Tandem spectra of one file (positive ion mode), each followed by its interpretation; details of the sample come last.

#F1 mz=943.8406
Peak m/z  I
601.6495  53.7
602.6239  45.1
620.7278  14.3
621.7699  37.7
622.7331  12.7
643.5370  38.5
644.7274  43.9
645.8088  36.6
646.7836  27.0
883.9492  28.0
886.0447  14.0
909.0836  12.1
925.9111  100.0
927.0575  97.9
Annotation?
Best ion formula, uncertain: C59H111N2O6+. This ion alone may not settle the call. Observed at 28.4 min.

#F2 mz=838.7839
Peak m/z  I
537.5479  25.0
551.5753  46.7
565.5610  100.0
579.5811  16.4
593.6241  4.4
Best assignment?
Composition C52H104NO6+; not identified further. Observed at 28.5 min.

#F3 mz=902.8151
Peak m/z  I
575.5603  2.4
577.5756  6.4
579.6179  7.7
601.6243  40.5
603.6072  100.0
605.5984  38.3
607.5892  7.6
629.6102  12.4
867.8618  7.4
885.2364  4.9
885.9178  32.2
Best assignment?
Best ion formula, uncertain: C57H108NO6+. Observed at 28.5 min.
Peaks: 603.6072: C41H79O2+; 601.6243: C42H81O+

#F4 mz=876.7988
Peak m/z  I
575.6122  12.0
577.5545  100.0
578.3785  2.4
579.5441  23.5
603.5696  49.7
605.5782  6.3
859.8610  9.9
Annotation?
Best ion formula, uncertain: C55H106NO6+. Observed at 28.5 min.
Peaks: 603.5696: C40H75O3+; 577.5545: C38H73O3+; 575.6122: C40H79O+

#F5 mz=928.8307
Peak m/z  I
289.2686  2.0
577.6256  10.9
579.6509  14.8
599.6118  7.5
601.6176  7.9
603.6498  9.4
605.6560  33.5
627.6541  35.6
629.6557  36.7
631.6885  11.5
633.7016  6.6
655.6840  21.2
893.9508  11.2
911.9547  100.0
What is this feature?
Best ion formula, uncertain: C59H110NO6+. Observed at 28.5 min.

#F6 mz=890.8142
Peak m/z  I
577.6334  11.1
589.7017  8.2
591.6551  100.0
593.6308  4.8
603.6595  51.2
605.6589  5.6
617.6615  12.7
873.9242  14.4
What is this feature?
Composition C56H108NO6+; not identified further. This scan alone may not settle the call. Observed at 28.5 min.

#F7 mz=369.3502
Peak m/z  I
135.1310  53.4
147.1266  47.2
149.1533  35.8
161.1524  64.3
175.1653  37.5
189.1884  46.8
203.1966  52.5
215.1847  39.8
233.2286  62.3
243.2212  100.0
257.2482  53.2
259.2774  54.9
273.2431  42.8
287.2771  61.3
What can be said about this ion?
Composition C27H45+; not identified further. This scan alone may not settle the call. Much of the strong signal is not assigned to this ion. Observed at 28.6 min.

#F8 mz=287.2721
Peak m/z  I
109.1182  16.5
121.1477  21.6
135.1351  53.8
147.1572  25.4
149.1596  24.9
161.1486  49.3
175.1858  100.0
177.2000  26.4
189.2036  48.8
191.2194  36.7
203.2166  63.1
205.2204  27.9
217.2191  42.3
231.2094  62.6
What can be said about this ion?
Composition C21H35+; not identified further. This scan alone may not settle the call. Much of the strong signal is not assigned to this ion. Observed at 28.6 min.

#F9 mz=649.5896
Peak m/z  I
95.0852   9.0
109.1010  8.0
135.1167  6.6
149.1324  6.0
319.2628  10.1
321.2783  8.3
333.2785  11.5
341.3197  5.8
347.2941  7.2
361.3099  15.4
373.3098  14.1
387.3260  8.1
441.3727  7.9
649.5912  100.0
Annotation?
Tentatively the lipid CE 18:2 (C45H76O2, [M+H]+). Estimated probability 0.51. Observed at 28.6 min.
Peaks: 649.5912: precursor; 441.3727: C30H49O2+; 387.3260: C26H43O2+; 373.3098: C25H41O2+; 361.3099: C24H41O2+; 347.2941: C23H39O2+; 341.3197: C25H41+; 333.2785: C22H37O2+; 321.2783: C21H37O2+; 319.2628: C21H35O2+; 149.1324: C11H17+; 135.1167: C10H15+; 109.1010: C8H13+; 95.0852: C7H11+

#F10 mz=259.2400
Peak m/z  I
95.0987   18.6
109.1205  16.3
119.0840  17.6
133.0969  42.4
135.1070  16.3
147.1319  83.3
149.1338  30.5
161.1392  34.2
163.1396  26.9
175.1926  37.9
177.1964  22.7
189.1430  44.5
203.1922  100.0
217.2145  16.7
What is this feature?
Composition C19H31+; not identified further. This scan alone may not settle the call. Much of the strong signal is not assigned to this ion. Observed at 28.6 min.

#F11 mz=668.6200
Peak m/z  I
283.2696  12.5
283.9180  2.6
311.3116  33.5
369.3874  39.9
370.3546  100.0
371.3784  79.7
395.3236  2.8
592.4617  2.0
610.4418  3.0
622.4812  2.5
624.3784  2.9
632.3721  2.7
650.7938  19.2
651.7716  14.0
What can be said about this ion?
Best ion formula, uncertain: C41H82NO5+. This scan alone may not settle the call. Observed at 28.7 min.

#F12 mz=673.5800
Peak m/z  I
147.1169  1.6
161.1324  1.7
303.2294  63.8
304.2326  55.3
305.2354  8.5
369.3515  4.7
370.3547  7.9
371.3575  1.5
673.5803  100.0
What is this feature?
Likely the lipid CE 18:2 (C45H76O2, [M+Na]+). What was isolated is the M+2 isotope of that ion. Estimated probability 0.80. Observed at 28.7 min.

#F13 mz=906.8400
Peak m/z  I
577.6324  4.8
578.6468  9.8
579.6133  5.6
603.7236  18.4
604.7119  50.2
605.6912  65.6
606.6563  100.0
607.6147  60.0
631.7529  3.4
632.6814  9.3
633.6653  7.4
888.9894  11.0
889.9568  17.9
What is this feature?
Best ion formula, uncertain: C57H110NO6+. What was isolated is the M+2 isotope of that ion. Observed at 28.8 min.

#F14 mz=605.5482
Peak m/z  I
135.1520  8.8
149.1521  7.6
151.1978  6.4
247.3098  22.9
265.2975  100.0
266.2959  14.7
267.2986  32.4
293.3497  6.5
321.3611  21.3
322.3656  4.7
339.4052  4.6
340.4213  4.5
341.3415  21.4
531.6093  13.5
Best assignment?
Best ion formula, uncertain: C39H73O4+. This scan alone may not settle the call. Observed at 28.8 min.

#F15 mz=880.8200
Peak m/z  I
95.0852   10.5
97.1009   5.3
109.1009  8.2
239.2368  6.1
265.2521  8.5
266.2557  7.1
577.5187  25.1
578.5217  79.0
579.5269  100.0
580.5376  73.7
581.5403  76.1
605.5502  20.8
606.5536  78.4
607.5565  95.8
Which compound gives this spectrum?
Composition C55H108NO6+; not identified further. What was isolated is the M+2 isotope of that ion. Observed at 28.8 min.

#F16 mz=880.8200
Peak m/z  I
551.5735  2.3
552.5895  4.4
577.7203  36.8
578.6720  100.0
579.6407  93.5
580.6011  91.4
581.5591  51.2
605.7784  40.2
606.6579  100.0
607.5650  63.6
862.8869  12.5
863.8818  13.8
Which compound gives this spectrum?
Best ion formula, uncertain: C55H108NO6+. What was isolated is the M+2 isotope of that ion. Observed at 28.8 min.

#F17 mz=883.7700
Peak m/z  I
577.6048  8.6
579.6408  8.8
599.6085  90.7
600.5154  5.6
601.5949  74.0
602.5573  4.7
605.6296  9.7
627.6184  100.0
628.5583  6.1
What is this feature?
Composition C55H104NaO6+; not identified further. This scan alone may not settle the call. Observed at 28.8 min.

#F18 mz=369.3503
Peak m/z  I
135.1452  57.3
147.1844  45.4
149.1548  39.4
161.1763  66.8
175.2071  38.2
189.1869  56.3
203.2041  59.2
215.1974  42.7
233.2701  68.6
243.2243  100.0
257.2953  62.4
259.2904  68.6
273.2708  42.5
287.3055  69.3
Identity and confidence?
Best ion formula, uncertain: C27H45+. This scan alone may not settle the call. Much of the strong signal is not assigned to this ion. Observed at 28.9 min.

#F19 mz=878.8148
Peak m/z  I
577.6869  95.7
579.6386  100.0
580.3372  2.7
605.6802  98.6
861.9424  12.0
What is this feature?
Best ion formula, uncertain: C55H108NO6+. Observed at 28.9 min.

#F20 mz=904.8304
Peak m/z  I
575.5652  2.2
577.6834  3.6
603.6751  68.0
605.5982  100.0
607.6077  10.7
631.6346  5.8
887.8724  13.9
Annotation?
Best ion formula, uncertain: C57H110NO6+. Observed at 28.9 min.

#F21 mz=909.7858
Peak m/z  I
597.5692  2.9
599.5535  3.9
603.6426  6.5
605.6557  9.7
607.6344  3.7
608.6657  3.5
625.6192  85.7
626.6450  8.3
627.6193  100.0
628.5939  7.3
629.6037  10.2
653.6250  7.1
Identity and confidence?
Composition C57H106NaO6+; not identified further. This scan alone may not settle the call. Observed at 28.9 min.

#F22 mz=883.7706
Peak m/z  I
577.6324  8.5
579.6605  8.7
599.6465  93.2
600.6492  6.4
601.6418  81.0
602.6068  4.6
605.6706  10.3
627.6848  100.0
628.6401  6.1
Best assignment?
Composition C55H104NaO6+; not identified further. This scan alone may not settle the call. Observed at 28.9 min.

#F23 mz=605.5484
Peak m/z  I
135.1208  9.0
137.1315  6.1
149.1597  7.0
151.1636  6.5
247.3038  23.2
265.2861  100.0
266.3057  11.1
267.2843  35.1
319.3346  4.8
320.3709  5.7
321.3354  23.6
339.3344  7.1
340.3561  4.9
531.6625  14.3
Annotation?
Best ion formula, uncertain: C39H73O4+. Observed at 28.9 min.

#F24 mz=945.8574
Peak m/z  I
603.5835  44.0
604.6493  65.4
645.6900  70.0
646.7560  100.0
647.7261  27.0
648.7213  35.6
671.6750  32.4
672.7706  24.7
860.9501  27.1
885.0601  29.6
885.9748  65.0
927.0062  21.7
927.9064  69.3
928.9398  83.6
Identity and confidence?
Best ion formula, uncertain: C59H113N2O6+. This ion alone may not settle the call. Observed at 29.0 min.

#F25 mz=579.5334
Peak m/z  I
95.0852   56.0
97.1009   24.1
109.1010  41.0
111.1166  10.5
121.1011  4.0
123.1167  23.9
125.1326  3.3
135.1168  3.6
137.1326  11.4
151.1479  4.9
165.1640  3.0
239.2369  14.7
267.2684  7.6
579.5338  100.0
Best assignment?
Best ion formula, uncertain: C37H71O4+. Observed at 29.0 min.
Peaks: 579.5338: precursor; 267.2684: C18H35O+; 239.2369: C16H31O+; 165.1640: C12H21+; 151.1479: C11H19+; 137.1326: C10H17+; 135.1168: C10H15+; 125.1326: C9H17+; 123.1167: C9H15+; 121.1011: C9H13+; 111.1166: C8H15+; 109.1010: C8H13+; 97.1009: C7H13+; 95.0852: C7H11+

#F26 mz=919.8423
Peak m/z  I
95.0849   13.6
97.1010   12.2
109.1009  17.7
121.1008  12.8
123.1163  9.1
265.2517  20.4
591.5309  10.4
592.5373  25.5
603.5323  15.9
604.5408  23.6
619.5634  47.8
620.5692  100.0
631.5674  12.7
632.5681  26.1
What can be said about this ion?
Best ion formula, uncertain: C57H111N2O6+. This ion alone may not settle the call. Estimated probability 0.58. Observed at 29.0 min.
Peaks: 631.5674: C41H75O4+; 265.2517: C18H33O+; 123.1163: C9H15+; 121.1008: C9H13+; 109.1009: C8H13+; 97.1010: C7H13+; 95.0849: C7H11+

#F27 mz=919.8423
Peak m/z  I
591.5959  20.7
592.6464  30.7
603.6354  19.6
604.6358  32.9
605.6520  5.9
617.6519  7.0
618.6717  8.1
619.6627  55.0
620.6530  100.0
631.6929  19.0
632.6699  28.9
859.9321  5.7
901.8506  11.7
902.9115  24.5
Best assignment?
Best ion formula, uncertain: C57H111N2O6+. This ion alone may not settle the call. Observed at 29.0 min.

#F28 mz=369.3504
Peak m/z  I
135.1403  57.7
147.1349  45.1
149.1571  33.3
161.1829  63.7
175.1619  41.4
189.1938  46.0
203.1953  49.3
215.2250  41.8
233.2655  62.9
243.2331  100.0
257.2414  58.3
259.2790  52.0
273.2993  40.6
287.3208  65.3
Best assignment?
Best ion formula, uncertain: C27H45+. This scan alone may not settle the call. Much of the strong signal is not assigned to this ion. Observed at 29.0 min.

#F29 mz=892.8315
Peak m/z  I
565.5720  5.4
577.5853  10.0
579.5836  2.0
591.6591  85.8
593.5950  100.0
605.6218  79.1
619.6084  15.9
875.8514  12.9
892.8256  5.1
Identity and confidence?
Best ion formula, uncertain: C56H110NO6+. This scan alone may not settle the call. Observed at 29.0 min.

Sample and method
MS platform: LTQ Velos ETD
Sample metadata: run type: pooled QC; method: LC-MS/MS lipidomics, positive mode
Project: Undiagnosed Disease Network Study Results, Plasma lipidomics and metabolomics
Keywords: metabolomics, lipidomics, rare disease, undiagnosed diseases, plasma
